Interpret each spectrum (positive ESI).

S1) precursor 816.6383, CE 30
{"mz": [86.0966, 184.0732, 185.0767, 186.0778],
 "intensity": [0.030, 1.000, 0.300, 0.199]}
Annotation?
Tentatively the lipid PC 38:2 (C46H88NO8P, [M+H]+). The selected precursor is its M+2 isotope peak. Estimated probability 0.55. RT = 953 s

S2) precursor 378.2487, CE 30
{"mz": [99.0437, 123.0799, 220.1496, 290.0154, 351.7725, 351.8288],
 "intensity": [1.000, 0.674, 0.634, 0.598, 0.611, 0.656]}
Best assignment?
Best ion formula, uncertain: C18H36NO7+. A better scan would help confirm this. The spectrum may be mixed. RT = 954 s

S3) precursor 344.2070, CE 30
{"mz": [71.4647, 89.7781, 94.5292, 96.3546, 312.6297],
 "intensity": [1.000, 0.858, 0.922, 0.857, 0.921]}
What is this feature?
Best ion formula, uncertain: C17H30NO6+. Another ion of the same compound would help confirm this. Much of the strong signal is not assigned to this ion. RT = 954 s

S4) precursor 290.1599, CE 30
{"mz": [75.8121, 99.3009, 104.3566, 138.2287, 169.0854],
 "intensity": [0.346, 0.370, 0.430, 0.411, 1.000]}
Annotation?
Composition C13H24NO6+; not identified further. A better scan would help confirm this. Much of the strong signal is not assigned to this ion. RT = 954 s

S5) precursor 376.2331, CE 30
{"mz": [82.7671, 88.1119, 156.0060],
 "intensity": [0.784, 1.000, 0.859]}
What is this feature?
Best ion formula, uncertain: C18H34NO7+. A better scan would help confirm this. Estimated probability 0.88. RT = 955 s.
Fragment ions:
88.1119: C5H14N+
156.0060: C6H4O5+•

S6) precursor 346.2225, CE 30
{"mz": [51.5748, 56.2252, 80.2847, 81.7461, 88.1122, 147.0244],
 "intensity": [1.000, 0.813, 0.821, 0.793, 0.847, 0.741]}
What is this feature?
Best ion formula, uncertain: C17H32NO6+. A better scan would help confirm this. Much of the strong signal is not assigned to this ion. RT = 953 s

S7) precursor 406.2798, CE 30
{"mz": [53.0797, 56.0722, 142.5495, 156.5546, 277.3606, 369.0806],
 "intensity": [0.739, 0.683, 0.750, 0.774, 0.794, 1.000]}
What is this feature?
Best ion formula, uncertain: C20H40NO7+. A better scan would help confirm this. Much of the strong signal is not assigned to this ion. The spectrum may be mixed. RT = 956 s

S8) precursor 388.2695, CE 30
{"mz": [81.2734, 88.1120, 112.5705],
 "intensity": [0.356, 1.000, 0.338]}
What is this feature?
Best ion formula, uncertain: C20H38NO6+. Another ion of the same compound would help confirm this. Estimated probability 0.76. RT = 954 s.
Fragment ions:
88.1120: C5H14N+

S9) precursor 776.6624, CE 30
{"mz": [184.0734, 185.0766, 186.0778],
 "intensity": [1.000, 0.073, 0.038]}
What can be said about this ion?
Best ion formula, uncertain: C43H91N3O6P+. Another ion of the same compound would help confirm this. Estimated probability 0.61. The spectrum may be mixed. RT = 955 s.
Fragment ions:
184.0734: C5H15NO4P+

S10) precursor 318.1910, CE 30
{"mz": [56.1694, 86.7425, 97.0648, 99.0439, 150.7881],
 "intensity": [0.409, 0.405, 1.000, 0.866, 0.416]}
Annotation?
Composition C15H28NO6+; not identified further. A better scan would help confirm this. Estimated probability 0.93. RT = 956 s.
Fragment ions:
97.0648: C6H9O+
99.0439: C5H7O2+

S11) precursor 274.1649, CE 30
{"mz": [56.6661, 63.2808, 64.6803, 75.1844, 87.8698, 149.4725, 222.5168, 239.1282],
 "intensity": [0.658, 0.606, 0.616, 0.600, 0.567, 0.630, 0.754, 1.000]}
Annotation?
Best ion formula, uncertain: C13H24NO5+. A better scan would help confirm this. Much of the strong signal is not assigned to this ion. RT = 954 s

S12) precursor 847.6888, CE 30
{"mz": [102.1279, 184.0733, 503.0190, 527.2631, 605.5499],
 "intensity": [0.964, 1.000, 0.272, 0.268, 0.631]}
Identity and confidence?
Tentatively the lipid PC 39:1 (C47H92NO8P, [M+NH4]+). Estimated probability 0.62. RT = 953 s.
Fragment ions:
102.1279: C6H16N+
184.0733: C5H15NO4P+
605.5499: C39H73O4+

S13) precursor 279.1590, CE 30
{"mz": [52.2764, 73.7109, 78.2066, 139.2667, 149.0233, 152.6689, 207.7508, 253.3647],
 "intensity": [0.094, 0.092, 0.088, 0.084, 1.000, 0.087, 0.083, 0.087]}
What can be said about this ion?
C16H23O4+; most likely C16H22O4 as [M+H]+. No structure assigned. A better scan would help confirm this. Estimated probability 0.89. RT = 956 s.
Fragment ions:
149.0233: C8H5O3+
Chance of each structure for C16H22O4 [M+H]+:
Dibutyl phthalate, CCCCOC(=O)c1ccccc1C(=O)OCCCC, p=0.30
Diisobutyl phthalate, CC(C)COC(=O)c1ccccc1C(=O)OCC(C)C, p=0.10
MEHP, CCCCC(CC)COC(=O)c1ccccc1C(=O)O, p=0.03
other, p=0.57

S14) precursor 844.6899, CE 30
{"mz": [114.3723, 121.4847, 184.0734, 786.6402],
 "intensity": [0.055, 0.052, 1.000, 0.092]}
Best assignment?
Best ion formula, uncertain: C47H95N3O7P+. Another ion of the same compound would help confirm this. Estimated probability 0.55. RT = 954 s.
Fragment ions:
184.0734: C5H15NO4P+

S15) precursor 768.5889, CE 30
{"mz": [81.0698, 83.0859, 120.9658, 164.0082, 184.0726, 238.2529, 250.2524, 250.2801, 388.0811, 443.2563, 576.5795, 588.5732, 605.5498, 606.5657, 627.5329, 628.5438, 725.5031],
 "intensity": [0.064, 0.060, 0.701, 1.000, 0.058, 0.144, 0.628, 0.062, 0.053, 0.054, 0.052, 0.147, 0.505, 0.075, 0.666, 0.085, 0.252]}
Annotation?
Composition C44H83NO7P+; not identified further. A better scan would help confirm this. Estimated probability 0.91. The spectrum may be mixed. RT = 953 s.
Fragment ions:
81.0698: C6H9+
83.0859: C6H11+
184.0726: C5H15NO4P+
238.2529: C16H32N+
250.2524: C17H32N+
605.5498: C39H73O4+
627.5329: C41H71O4+

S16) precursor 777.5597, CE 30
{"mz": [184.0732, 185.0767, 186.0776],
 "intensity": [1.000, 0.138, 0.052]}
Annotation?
Composition C45H79NO7P+; not identified further. Likely class: Glycerophospholipids. The selected precursor is its M+1 isotope peak. Estimated probability 0.91. The spectrum may be mixed. RT = 955 s

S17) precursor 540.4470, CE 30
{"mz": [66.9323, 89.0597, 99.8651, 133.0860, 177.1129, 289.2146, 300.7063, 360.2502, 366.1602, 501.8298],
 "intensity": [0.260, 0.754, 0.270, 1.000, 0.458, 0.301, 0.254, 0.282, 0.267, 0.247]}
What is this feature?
Best ion formula, uncertain: C28H62NO8+. RT = 955 s

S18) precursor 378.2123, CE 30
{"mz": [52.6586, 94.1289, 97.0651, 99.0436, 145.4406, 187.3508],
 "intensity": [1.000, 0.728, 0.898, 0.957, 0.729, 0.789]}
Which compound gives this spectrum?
Composition C17H32NO8+; not identified further. A better scan would help confirm this. Much of the strong signal is not assigned to this ion. RT = 955 s

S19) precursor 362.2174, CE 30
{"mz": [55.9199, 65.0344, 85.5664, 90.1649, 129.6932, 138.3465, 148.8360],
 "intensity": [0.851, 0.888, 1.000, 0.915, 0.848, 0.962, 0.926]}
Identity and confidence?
Best ion formula, uncertain: C17H32NO7+. A better scan would help confirm this. Much of the strong signal is not assigned to this ion. RT = 955 s

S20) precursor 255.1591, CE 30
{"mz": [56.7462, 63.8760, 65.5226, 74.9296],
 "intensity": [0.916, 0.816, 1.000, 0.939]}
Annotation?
Best ion formula, uncertain: C14H23O4+. A better scan would help confirm this. Much of the strong signal is not assigned to this ion. The spectrum may be mixed. RT = 953 s

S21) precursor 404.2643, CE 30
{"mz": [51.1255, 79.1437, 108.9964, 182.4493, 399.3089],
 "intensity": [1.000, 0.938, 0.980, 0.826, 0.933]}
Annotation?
Best ion formula, uncertain: C20H38NO7+. Another ion of the same compound would help confirm this. Much of the strong signal is not assigned to this ion. RT = 955 s

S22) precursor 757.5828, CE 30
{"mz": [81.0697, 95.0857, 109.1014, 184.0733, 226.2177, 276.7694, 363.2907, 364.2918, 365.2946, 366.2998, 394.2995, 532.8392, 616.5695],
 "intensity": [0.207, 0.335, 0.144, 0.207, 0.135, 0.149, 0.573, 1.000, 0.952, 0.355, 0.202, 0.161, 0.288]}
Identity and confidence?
Best ion formula, uncertain: C42H82N2O7P+. Another ion of the same compound would help confirm this. Estimated probability 0.71. RT = 954 s.
Fragment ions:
81.0697: C6H9+
95.0857: C7H11+
109.1014: C8H13+
184.0733: C5H15NO4P+
365.2946: C25H37N2+

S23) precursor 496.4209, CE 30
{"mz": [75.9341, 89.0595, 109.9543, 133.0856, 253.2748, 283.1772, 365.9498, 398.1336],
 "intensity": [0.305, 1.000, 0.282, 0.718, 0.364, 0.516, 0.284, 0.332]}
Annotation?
Best ion formula, uncertain: C26H58NO7+. A better scan would help confirm this. RT = 954 s

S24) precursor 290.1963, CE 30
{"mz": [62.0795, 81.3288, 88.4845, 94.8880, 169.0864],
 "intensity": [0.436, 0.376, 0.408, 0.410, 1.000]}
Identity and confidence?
Best ion formula, uncertain: C14H28NO5+. A better scan would help confirm this. Much of the strong signal is not assigned to this ion. The spectrum may be mixed. RT = 956 s

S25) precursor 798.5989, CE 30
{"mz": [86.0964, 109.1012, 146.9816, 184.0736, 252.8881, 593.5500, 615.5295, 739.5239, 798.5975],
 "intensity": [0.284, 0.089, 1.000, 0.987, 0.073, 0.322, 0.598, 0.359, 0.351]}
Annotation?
Composition C45H85NO8P+; not identified further. A better scan would help confirm this. Estimated probability 0.97. RT = 953 s.
Fragment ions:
86.0964: C5H12N+
109.1012: C8H13+
184.0736: C5H15NO4P+
593.5500: C38H73O4+
739.5239: C42H76O8P+
798.5975: C45H85NO8P+ precursor

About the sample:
Species: Caenorhabditis elegans
MS platform: Thermo Orbitrap ID-X Tribrid
Sample: material: whole worms (day 1 adults); method: positive mode lipidomics, C18; time: day 1 adult; medium: NGM plates with OP50, 51 mM NaCl; genotype: osm-8(dr170) ptr-23(dr180) double mutant; chromatography: Reversed phase; Thermo Accucore Vanquish C18+ UHPLC (100 x 2.1mm, 1.5um)
Study: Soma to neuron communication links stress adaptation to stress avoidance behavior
